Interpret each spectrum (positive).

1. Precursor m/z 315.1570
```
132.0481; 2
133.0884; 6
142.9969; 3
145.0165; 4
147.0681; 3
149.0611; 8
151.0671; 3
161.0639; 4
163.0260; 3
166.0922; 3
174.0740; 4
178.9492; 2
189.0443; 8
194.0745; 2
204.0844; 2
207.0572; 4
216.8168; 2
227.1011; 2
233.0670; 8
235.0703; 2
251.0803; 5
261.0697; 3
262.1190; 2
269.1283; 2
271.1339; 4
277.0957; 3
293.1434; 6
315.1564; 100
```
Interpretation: Best ion formula, uncertain: C17H24NaO4+. This ion alone may not settle the call. Observed at 4.4 min.

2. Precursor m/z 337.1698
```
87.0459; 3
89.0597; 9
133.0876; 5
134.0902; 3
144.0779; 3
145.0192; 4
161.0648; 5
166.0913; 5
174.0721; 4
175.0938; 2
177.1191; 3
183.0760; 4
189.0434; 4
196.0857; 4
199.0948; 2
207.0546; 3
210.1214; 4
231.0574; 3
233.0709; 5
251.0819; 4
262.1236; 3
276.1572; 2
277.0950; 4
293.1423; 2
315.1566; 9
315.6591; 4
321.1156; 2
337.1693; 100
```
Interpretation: Mass differences fit C8H13NO5 to 134.0902. Low-mass fragments fit 89.0597 C4H9O2+. Formula: undetermined. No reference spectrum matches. Observed at 4.5 min.

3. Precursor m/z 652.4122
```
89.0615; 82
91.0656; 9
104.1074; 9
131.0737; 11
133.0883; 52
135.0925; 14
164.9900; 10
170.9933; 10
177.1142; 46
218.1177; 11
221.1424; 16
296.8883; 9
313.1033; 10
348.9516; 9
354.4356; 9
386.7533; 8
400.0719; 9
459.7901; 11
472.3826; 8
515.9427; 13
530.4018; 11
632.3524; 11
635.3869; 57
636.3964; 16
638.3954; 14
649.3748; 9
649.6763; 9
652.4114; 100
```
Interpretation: Ion formula C28H62NO15+; adduct and structure open. Observed at 4.5 min.

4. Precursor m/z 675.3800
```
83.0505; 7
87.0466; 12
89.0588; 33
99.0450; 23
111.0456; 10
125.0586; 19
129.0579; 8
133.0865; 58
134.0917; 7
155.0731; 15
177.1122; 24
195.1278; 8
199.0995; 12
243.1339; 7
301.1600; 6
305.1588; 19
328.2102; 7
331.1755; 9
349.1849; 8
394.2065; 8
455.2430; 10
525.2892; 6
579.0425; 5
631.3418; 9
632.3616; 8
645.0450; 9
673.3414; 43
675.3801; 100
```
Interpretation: Best ion formula, uncertain: C30H59O16+. A better scan would help confirm this. Observed at 4.5 min.

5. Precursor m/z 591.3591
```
87.0448; 12 C4H7O2+
89.0605; 100 C4H9O2+
90.0633; 7
127.0588; 5
131.0720; 33
133.0879; 85
134.0902; 5
135.1036; 5
156.0799; 6
156.8962; 5
158.9934; 5 C5H3O6+
162.9867; 6
177.1140; 50 C8H17O4+
178.1161; 17
221.1384; 11 C10H21O5+
263.1191; 5
265.1638; 8
309.1969; 11
351.0641; 5
362.0158; 6
372.2339; 5
381.1968; 6
415.2494; 5
429.9772; 8
456.2071; 6
456.9731; 5
501.9225; 5
591.3564; 37 C26H55O14+ (precursor)
```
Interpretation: [M+H]+ of C26H54O14, probably HO-PEG13-OH, OCCOCCOCCOCCOCCOCCOCCOCCOCCOCCOCCOCCOCCO. A better scan would help confirm this. Observed at 4.4 min.
Structure candidates for C26H54O14 [M+H]+, most likely first: HO-PEG13-OH, OCCOCCOCCOCCOCCOCCOCCOCCOCCOCCOCCOCCOCCO, p=0.78; not listed, p=0.22

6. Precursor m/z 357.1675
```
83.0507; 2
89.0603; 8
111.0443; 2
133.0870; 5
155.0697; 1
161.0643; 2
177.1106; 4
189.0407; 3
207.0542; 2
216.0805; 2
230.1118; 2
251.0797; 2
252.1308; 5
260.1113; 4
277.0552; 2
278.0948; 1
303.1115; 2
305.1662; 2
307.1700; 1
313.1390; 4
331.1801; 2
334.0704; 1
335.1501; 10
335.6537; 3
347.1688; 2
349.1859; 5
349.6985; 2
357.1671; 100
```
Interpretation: Low-mass fragments fit 133.0870 C6H13O3+, 89.0603 C4H9O2+. Formula: undetermined. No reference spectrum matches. Observed at 4.4 min.

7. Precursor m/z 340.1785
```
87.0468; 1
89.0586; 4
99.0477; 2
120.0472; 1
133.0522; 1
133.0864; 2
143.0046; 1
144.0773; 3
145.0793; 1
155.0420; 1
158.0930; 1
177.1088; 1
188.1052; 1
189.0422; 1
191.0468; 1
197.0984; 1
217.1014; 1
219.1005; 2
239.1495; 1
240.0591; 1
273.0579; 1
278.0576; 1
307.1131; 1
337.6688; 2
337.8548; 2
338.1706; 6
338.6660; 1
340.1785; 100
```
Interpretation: Low-mass fragments fit 158.0930 C6H12N3O2+, 144.0773 C5H10N3O2+. Formula: undetermined. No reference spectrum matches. Observed at 4.5 min.

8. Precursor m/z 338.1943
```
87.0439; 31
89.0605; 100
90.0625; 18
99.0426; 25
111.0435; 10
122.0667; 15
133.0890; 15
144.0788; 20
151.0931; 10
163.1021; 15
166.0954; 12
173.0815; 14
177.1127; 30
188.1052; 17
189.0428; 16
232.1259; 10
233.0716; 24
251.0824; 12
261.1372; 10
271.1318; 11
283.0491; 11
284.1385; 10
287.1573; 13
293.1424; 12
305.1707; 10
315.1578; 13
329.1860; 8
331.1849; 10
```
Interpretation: Low-mass fragments fit 89.0605 C4H9O2+, 87.0439 C4H7O2+. Formula: undetermined. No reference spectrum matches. Observed at 4.5 min.

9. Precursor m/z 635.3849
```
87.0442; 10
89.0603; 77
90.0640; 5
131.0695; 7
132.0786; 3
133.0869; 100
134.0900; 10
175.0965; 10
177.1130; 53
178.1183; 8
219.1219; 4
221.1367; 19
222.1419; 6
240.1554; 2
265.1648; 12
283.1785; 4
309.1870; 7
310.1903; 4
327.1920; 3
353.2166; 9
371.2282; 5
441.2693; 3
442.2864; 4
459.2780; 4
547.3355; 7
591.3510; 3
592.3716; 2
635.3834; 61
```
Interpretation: Low-mass fragments fit 133.0869 C6H13O3+, 89.0603 C4H9O2+, 87.0442 C4H7O2+. Formula: undetermined. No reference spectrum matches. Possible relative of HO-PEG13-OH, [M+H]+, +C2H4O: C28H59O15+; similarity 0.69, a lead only. Observed at 4.5 min.

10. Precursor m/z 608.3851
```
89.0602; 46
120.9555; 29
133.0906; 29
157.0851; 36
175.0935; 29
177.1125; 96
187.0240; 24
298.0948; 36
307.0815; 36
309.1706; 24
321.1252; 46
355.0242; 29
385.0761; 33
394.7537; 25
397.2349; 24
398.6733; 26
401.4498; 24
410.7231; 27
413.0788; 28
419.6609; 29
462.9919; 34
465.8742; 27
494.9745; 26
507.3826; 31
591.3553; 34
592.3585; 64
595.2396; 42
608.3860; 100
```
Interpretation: Best ion formula, uncertain: C26H58NO14+. Some main peaks are unassigned, so the spectrum may be mixed. Observed at 4.4 min.

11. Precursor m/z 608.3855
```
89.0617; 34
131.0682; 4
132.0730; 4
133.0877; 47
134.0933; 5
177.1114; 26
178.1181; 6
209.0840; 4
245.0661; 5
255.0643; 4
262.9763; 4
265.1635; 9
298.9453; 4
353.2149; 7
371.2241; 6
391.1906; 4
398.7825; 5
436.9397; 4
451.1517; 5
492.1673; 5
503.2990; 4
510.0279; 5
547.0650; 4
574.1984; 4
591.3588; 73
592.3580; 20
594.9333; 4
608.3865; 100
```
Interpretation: Ion formula C26H58NO14+; adduct and structure open. Observed at 4.4 min.

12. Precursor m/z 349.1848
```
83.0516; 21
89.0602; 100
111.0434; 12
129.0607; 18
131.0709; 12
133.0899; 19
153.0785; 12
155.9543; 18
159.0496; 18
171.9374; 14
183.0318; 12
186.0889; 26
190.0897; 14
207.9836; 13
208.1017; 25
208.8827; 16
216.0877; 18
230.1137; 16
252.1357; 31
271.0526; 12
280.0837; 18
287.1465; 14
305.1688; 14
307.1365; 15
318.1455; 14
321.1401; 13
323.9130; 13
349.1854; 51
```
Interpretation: Mass differences fit CH5N to 318.1455. Low-mass fragments fit 89.0602 C4H9O2+. Formula: undetermined. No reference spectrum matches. Observed at 4.5 min.

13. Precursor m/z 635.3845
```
87.0451; 8 C4H7O2+
89.0600; 52 C4H9O2+
131.0718; 9 C6H11O3+
133.0868; 100 C6H13O3+
134.0899; 12
175.0937; 8
177.1135; 42 C8H17O4+
178.1157; 5
201.0919; 4
209.8846; 4
219.1238; 4 C10H19O5+
221.1377; 19
222.1421; 4
223.1581; 10
237.1433; 3
265.1673; 5 C12H25O6+
309.1865; 10 C21H25O2+
309.9962; 4
341.0618; 3
353.2132; 3
371.2228; 3
375.3359; 3
397.2452; 5 C18H37O9+
400.9042; 4
416.4326; 3
441.2687; 5
542.8674; 4
635.3881; 42 C28H59O15+ (precursor)
```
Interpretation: Tentatively HO-PEG14-OH, OCCOCCOCCOCCOCCOCCOCCOCCOCCOCCOCCOCCOCCOCCO (C28H58O15, [M+H]+). Observed at 4.5 min.
Structure candidates for C28H58O15 [M+H]+, most likely first: HO-PEG14-OH, OCCOCCOCCOCCOCCOCCOCCOCCOCCOCCOCCOCCOCCOCCO, p=0.65; not listed, p=0.35

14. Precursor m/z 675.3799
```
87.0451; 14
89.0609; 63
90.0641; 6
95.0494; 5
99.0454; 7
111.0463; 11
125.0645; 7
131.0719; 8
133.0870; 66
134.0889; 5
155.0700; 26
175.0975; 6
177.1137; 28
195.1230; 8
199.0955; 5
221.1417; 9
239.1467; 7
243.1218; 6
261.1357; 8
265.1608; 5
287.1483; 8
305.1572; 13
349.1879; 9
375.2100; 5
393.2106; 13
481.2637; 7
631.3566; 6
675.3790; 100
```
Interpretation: Low-mass fragments fit 133.0870 C6H13O3+, 99.0454 C5H7O2+, 89.0609 C4H9O2+, 87.0451 C4H7O2+. Formula: undetermined. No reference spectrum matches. Observed at 4.4 min.

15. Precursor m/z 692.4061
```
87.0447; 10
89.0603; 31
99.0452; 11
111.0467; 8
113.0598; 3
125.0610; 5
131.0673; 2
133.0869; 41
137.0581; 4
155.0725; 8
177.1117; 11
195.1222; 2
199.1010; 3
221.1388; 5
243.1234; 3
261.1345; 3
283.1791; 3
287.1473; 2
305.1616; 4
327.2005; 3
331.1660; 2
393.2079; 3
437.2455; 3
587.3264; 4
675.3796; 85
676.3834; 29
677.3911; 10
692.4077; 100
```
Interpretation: Low-mass fragments fit 133.0869 C6H13O3+, 125.0610 C7H9O2+, 99.0452 C5H7O2+, 89.0603 C4H9O2+, 87.0447 C4H7O2+. Formula: undetermined. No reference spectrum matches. Observed at 4.4 min.

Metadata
Source: Mus musculus
MS platform: maXis 4G
Preparation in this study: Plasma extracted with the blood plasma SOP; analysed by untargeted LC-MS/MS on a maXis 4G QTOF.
Group: specific-pathogen-free mouse
Dataset: Nobel twin study blood plasma
MassIVE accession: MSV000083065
